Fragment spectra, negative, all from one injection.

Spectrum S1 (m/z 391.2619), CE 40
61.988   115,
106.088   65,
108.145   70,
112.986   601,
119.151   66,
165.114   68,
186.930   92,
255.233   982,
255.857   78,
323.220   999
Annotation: Unassigned. Observed at 611 s.

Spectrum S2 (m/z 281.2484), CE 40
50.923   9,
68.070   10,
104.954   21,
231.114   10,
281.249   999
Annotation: Composition C18H33O2-; not identified further. Observed at 725 s.

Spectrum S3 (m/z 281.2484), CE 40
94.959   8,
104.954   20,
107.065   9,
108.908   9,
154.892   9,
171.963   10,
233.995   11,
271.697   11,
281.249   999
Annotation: Tentative composition C18H33O2-. Observed at 698 s.

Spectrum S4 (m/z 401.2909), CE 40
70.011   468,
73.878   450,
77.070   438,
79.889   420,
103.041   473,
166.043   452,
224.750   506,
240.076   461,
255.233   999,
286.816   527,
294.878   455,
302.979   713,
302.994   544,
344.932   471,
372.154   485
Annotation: [M-H]- of C22H42O6; a weak lead is Span 40, CCCCCCCCCCCCCCCC(=O)OCC(O)C1OCC(O)C1O or something close to it. Some main peaks are unassigned, so the spectrum may be mixed. Observed at 611 s.

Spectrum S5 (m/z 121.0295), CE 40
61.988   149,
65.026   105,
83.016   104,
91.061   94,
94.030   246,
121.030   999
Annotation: Composition C7H5O2-; not identified further. Observed at 646 s.

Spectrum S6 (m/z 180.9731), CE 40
59.014   74,
71.014   187,
73.030   72,
84.967   53,
89.024   70,
101.024   71,
106.912   123,
109.899   59,
112.986   999 = C2F3O2- (CHNaO2 lost)
Annotation: Tentatively Trifluoroacetic acid, O=C(O)C(F)(F)F (C2HF3O2, [M-H+HCOONa]-). Another ion of the same compound would help confirm this. (p = 0.68). Observed at 644 s.

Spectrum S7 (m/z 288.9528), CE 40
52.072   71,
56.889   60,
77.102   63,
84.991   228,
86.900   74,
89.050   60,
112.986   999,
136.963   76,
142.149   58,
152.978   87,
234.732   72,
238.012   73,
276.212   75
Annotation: Probably not a sample metabolite as such: salt cluster ion, C4H5O9Na4-. (p = 0.97). Observed at 673 s.

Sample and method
Species: Mus musculus
MS platform: Thermo Q Exactive HF hybrid Orbitrap
Preparation in this study: Tissue homogenized in methanol-acetonitrile-water, freeze-dried, redissolved in 50% methanol; UPLC BEH C18 with Q Exactive HF, positive and negative mode, DDA MS1 120,000 resolution, m/z 70-1050.
Time: 2 days
Treatment: cold exposure 4 C
Genotype: wild type
Method: negative mode, BEH C18
Material: brown adipose tissue
Project: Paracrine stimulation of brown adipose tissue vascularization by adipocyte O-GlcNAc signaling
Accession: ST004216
